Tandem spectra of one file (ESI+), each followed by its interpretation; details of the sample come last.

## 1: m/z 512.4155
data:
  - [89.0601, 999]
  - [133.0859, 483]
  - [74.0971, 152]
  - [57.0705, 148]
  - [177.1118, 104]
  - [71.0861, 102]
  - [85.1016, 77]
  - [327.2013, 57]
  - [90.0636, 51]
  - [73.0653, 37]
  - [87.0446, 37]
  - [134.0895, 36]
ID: [M+NH4]+ of C26H54O8; a weak lead is Dodecylheptaglycol, CCCCCCCCCCCCOCCOCCOCCOCCOCCOCCOCCO or something close to it. Elutes at 9.7 min.
Fragment ions: 327.2013: C14H31O8+; 177.1118: C8H17O4+; 133.0859: C6H13O3+; 89.0601: C4H9O2+; 85.1016: C6H13+; 71.0861: C5H11+; 57.0705: C4H9+
Ranked candidates for C26H54O8 [M+NH4]+: 57% Dodecylheptaglycol, CCCCCCCCCCCCOCCOCCOCCOCCOCCOCCOCCO; 43% not listed

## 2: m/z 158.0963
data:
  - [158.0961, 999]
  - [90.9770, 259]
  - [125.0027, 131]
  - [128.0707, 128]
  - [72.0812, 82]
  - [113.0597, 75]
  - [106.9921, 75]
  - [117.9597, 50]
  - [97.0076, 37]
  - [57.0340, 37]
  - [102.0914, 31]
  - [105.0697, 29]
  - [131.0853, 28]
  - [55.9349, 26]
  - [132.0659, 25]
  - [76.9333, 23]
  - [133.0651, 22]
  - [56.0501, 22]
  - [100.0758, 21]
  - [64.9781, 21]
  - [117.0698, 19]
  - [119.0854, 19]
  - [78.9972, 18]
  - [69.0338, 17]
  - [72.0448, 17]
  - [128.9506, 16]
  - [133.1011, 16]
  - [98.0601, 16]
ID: Losses from the precursor: HCN to 131.0853. Fragments with one fitting formula: 117.0698 C9H9+, 105.0697 C8H9+. Elutes at 9.7 min.

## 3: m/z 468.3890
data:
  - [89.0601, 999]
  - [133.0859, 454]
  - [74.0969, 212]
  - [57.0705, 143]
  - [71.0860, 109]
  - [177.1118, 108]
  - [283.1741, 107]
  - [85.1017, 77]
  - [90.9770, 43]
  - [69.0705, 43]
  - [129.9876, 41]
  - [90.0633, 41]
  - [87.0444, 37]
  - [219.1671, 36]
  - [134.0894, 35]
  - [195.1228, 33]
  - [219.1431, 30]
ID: Ion formula probably C24H54NO7+. Likely class: Organooxygen compounds. Elutes at 9.7 min.
Fragment ions: 85.1017: C6H13+; 71.0860: C5H11+; 69.0705: C5H9+; 57.0705: C4H9+

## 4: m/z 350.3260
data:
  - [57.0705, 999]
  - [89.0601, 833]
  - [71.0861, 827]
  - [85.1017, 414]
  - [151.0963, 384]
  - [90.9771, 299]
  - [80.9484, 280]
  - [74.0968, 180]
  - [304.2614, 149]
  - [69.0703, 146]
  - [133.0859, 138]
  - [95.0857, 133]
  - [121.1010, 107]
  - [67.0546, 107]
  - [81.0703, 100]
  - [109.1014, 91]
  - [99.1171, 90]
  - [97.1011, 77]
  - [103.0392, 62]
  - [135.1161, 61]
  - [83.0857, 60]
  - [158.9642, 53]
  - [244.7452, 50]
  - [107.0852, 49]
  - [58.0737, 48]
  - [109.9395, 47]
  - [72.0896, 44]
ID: [M+NH4]+ of C19H40O4; a weak lead is 2-[2-(2-tridecoxyethoxy)ethoxy]ethanol, CCCCCCCCCCCCCOCCOCCOCCO or something close to it. Elutes at 9.7 min.
Fragment ions: 151.0963: C6H15O4+; 121.1010: C9H13+; 109.1014: C8H13+; 107.0852: C8H11+; 103.0392: C4H7O3+; 99.1171: C7H15+; 97.1011: C7H13+; 95.0857: C7H11+; 85.1017: C6H13+; 83.0857: C6H11+; 81.0703: C6H9+; 71.0861: C5H11+; 69.0703: C5H9+; 67.0546: C5H7+; 57.0705: C4H9+
Ranked candidates for C19H40O4 [M+NH4]+: 68% 2-[2-(2-tridecoxyethoxy)ethoxy]ethanol, CCCCCCCCCCCCCOCCOCCOCCO; 32% not listed

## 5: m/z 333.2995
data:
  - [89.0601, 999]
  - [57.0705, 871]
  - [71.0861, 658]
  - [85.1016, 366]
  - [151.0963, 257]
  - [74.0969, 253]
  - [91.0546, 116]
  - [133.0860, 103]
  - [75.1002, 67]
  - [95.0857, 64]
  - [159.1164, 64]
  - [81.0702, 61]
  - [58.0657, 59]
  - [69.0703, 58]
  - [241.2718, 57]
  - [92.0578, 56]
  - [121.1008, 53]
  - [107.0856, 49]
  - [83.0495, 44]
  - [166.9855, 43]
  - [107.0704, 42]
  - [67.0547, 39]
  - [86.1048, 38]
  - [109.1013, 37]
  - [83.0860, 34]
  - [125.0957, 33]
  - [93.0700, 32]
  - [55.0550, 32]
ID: [M+H]+ of C19H40O4; a weak lead is 2-[2-(2-tridecoxyethoxy)ethoxy]ethanol, CCCCCCCCCCCCCOCCOCCOCCO or something close to it. Elutes at 9.7 min.
Fragment ions: 151.0963: C6H15O4+; 121.1008: C9H13+; 107.0856: C8H11+; 107.0704: C4H11O3+; 95.0857: C7H11+; 91.0546: C7H7+; 85.1016: C6H13+; 83.0495: C5H7O+; 81.0702: C6H9+; 71.0861: C5H11+; 69.0703: C5H9+; 57.0705: C4H9+
Ranked candidates for C19H40O4 [M+H]+: 54% 2-[2-(2-tridecoxyethoxy)ethoxy]ethanol, CCCCCCCCCCCCCOCCOCCOCCO; 6% 2-[2-[2-(11-methyldodecoxy)ethoxy]ethoxy]ethanol, CC(C)CCCCCCCCCCOCCOCCOCCO; 40% not listed

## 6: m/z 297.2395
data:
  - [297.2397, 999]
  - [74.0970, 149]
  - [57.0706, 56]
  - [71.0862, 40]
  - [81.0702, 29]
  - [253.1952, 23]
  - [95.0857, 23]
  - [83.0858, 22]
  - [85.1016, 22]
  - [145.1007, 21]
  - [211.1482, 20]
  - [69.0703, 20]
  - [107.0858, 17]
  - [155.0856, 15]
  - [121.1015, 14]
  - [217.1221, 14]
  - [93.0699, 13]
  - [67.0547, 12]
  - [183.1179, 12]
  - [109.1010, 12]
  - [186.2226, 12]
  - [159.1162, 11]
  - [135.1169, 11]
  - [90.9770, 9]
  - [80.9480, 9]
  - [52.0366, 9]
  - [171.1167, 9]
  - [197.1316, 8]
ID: Ion formula C16H34NaO3+; adduct and structure open. This ion alone may not settle the call. Elutes at 9.7 min.
Fragment ions: 297.2397: C16H34NaO3+ (precursor); 135.1169: C10H15+; 121.1015: C9H13+; 109.1010: C8H13+; 107.0858: C8H11+; 95.0857: C7H11+; 93.0699: C7H9+; 85.1016: C6H13+; 83.0858: C6H11+; 81.0702: C6H9+; 71.0862: C5H11+; 69.0703: C5H9+; 67.0547: C5H7+; 57.0706: C4H9+

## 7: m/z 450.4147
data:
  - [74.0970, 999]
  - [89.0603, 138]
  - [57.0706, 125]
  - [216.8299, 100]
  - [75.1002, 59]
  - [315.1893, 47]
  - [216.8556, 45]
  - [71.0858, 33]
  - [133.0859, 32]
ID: Ion formula probably C25H56NO5+. This scan alone may not settle the call. Elutes at 9.7 min.
Fragment ions: 57.0706: C4H9+

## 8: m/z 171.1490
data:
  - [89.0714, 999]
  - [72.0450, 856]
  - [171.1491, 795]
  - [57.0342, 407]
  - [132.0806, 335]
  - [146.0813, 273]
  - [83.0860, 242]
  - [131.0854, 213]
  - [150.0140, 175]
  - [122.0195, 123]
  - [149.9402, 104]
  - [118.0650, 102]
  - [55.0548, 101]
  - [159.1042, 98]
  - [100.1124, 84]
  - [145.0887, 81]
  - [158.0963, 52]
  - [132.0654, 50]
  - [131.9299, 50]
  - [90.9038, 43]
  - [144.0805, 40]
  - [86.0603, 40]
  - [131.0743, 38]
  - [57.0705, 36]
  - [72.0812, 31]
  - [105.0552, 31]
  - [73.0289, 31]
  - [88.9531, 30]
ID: Ion C9H19N2O+, likely [M+H]+ of C9H18N2O; structure open. Elutes at 9.8 min.
Fragment ions: 171.1491: C9H19N2O+ (precursor); 100.1124: C6H14N+ (C3H5NO lost); 89.0714: C3H9N2O+ (C6H10 lost); 83.0860: C6H11+ (C3H8N2O lost); 72.0450: C3H6NO+ (C6H13N lost); 57.0342: C3H5O+; 55.0548: C4H7+

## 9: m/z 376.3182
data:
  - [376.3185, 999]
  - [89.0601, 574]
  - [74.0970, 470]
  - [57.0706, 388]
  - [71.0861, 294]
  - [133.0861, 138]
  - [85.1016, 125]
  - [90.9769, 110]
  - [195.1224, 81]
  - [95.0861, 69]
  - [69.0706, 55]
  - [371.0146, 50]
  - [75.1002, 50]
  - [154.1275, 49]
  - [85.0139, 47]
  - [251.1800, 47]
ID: Ion C22H43NNaO2+, likely [M+Na]+ of C22H43NO2; structure open. This ion alone may not settle the call. Elutes at 9.8 min.
Fragment ions: 376.3185: C22H43NNaO2+ (precursor); 95.0861: C7H11+; 85.1016: C6H13+; 74.0970: C4H12N+; 71.0861: C5H11+; 69.0706: C5H9+; 57.0706: C4H9+

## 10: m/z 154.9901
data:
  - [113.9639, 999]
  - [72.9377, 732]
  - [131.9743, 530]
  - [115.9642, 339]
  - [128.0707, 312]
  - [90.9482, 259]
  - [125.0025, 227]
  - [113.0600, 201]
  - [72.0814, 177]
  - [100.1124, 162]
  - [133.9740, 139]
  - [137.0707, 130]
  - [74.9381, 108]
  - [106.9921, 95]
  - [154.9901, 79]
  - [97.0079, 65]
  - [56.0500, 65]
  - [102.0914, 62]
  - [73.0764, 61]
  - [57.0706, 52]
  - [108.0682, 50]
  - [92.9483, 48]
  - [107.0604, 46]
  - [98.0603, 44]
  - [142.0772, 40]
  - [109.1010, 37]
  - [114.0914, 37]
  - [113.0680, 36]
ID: Reads as iron adduct ion (FeC4H7N2O+). This scan alone may not settle the call. Elutes at 9.8 min.

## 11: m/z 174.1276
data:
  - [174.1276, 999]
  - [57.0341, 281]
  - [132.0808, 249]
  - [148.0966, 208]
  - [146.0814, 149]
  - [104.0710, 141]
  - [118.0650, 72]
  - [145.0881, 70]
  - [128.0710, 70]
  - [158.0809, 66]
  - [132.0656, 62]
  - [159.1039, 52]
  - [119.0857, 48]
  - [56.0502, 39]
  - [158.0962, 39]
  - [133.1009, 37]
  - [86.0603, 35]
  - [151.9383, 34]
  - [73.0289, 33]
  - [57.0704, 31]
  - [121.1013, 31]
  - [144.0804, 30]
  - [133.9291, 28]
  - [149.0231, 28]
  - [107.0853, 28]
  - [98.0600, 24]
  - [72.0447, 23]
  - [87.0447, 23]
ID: Ion formula probably C12H16N+. Elutes at 9.8 min.

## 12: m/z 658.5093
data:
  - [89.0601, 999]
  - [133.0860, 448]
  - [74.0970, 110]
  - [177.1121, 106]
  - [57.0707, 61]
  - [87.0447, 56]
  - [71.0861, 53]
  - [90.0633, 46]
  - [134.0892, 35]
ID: Ion C33H72NO11+, likely [M+NH4]+ of C33H68O11; structure open. Elutes at 9.8 min.
Fragment ions: 177.1121: C8H17O4+; 133.0860: C6H13O3+; 89.0601: C4H9O2+; 87.0447: C4H7O2+; 71.0861: C5H11+; 57.0707: C4H9+
Ranked candidates for C33H68O11 [M+NH4]+: 23% C13-Alcohol-10-ethoxylate, CCCCCCCCCCCCCOCCOCCOCCOCCOCCOCCOCCOCCOCCOCCO; 20% CCCCCCCCCCCC(C)OCCOCCOCCOCCOCCOCCOCCOCCOCCOCCO; 5% CC(C)CCCCCCCCCCOCCOCCOCCOCCOCCOCCOCCOCCOCCOCCO; 52% not listed

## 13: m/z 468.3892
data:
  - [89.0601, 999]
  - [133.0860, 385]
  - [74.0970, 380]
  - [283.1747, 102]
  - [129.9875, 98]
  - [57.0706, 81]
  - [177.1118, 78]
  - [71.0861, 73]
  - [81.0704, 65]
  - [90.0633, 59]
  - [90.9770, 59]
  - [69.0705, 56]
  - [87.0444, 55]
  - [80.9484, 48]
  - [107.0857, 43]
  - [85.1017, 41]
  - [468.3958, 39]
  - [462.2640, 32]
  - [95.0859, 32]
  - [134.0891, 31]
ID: Ion formula probably C24H54NO7+. Likely class: Organooxygen compounds. Elutes at 9.8 min.
Fragment ions: 468.3958: C24H54NO7+ (precursor); 107.0857: C8H11+; 87.0444: C4H7O2+; 85.1017: C6H13+; 81.0704: C6H9+; 71.0861: C5H11+; 69.0705: C5H9+; 57.0706: C4H9+

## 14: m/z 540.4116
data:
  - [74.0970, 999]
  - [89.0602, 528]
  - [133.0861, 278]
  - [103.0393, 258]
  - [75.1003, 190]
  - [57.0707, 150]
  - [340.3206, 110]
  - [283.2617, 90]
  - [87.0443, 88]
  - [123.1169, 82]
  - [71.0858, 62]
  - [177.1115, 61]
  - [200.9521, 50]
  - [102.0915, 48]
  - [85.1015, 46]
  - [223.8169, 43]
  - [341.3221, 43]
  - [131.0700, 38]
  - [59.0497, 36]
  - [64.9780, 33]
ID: Ion formula probably C27H58NO9+. Elutes at 9.9 min.
Fragment ions: 133.0861: C6H13O3+; 123.1169: C9H15+; 103.0393: C4H7O3+; 89.0602: C4H9O2+; 87.0443: C4H7O2+; 85.1015: C6H13+; 71.0858: C5H11+; 57.0707: C4H9+

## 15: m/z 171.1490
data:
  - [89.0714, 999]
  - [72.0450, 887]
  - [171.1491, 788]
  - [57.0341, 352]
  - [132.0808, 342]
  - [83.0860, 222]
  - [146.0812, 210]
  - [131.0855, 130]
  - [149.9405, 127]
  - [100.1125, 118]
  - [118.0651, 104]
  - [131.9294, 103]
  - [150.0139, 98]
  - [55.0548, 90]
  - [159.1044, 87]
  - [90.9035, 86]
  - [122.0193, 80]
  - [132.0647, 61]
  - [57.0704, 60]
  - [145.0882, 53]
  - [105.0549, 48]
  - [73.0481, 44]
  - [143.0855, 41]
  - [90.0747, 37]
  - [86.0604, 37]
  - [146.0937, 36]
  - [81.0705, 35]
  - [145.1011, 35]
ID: Ion C9H19N2O+, likely [M+H]+ of C9H18N2O; structure open. Elutes at 9.9 min.
Fragment ions: 171.1491: C9H19N2O+ (precursor); 100.1125: C6H14N+ (C3H5NO lost); 89.0714: C3H9N2O+ (C6H10 lost); 83.0860: C6H11+ (C3H8N2O lost); 72.0450: C3H6NO+ (C6H13N lost); 57.0704: C4H9+; 57.0341: C3H5O+; 55.0548: C4H7+

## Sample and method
Source given for the study: environmental samples
MS platform: Q Exactive HF
Preparation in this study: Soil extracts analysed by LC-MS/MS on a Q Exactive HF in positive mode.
Sample metadata: material: forest soil; setting: forest; method: positive mode LC-MS/MS, Q Exactive HF
Project: Tuebingen Forest Soil Meta-Metabolome
Accession: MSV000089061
